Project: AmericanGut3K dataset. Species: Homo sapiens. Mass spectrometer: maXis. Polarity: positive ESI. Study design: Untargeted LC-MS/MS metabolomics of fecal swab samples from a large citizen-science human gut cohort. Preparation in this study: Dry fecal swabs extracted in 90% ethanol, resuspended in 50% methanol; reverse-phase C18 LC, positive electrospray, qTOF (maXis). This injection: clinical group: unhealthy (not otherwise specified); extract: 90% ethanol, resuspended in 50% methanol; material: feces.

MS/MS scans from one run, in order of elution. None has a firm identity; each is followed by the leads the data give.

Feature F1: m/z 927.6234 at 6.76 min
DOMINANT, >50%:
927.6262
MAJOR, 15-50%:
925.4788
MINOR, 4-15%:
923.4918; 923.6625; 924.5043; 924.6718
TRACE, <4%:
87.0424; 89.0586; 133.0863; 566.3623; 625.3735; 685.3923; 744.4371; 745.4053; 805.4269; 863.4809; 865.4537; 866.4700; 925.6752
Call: Low-mass fragments fit 89.0586 C4H9O2+.

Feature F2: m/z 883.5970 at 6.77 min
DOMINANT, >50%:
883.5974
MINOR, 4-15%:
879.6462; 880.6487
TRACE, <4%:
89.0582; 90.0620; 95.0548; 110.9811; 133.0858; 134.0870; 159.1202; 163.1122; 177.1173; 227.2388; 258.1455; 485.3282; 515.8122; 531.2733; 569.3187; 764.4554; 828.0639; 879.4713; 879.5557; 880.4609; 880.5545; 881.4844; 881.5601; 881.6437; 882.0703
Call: Ion formula probably C43H88NaO16+. This ion alone may not settle the call.

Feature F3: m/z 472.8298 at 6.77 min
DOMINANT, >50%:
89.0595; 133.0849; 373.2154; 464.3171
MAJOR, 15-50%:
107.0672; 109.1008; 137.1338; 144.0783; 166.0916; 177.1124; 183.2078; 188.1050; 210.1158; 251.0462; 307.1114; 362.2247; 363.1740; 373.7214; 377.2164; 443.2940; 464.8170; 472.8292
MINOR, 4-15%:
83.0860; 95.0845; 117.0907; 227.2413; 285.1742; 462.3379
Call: Low-mass fragments fit 109.1008 C8H13+, 89.0595 C4H9O2+, 83.0860 C6H11+.

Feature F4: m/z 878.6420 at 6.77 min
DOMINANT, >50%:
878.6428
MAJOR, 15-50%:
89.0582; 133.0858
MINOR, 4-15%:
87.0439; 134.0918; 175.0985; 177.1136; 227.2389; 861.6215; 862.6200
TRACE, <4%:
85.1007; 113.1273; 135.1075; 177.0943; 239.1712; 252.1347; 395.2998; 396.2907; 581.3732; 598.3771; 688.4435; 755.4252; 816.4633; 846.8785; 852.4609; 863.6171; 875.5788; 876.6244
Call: Ion formula probably C43H92NO16+.

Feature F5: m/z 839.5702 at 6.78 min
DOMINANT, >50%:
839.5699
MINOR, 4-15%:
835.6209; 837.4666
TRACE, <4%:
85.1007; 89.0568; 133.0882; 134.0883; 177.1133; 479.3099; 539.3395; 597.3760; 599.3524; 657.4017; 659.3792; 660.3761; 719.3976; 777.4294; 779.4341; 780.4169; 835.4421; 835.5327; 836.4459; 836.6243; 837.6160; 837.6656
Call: Ion formula probably C41H84NaO15+. This ion alone may not settle the call.

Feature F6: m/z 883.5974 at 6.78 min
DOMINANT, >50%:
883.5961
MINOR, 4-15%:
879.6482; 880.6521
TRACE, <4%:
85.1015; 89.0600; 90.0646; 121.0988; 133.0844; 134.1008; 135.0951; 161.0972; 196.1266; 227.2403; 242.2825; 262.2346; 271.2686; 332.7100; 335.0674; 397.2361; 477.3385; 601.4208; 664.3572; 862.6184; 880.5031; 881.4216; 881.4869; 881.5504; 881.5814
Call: Ion formula probably C43H88NaO16+. This ion alone may not settle the call.

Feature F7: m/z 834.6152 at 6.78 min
DOMINANT, >50%:
834.6162 [C41H88NO15+ precursor]
MAJOR, 15-50%:
89.0597 [C4H9O2+]; 133.0860
MINOR, 4-15%:
85.1008 [C6H13+]; 87.0448 [C4H7O2+]; 121.1026; 177.1119; 247.2039 [C17H27O+]; 600.3668; 659.3815; 719.3984; 779.4164; 817.5962
TRACE, <4%:
111.1154; 129.0677; 131.0707 [C6H11O3+]; 131.0846 [C10H11+]; 157.0998 [C12H13+]; 183.2069; 221.1394 [C13H19NO2+•]; 229.1990; 539.3320; 597.3755; 599.3438; 810.4930; 818.6158; 831.1485; 831.5084
Call: Ion formula probably C41H88NO15+.
Candidates for C41H84O15 [M+NH4]+, with the chance of each: CCCCCCCCCCCCCOCCOCCOCCOCCOCCOCCOCCOCCOCCOCCOCCOCCOCCOCCO (0.29); something else (0.71)

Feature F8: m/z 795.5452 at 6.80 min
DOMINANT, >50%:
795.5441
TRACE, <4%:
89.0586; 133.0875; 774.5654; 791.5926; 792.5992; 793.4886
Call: Ion formula probably C39H80NaO14+. This ion alone may not settle the call.
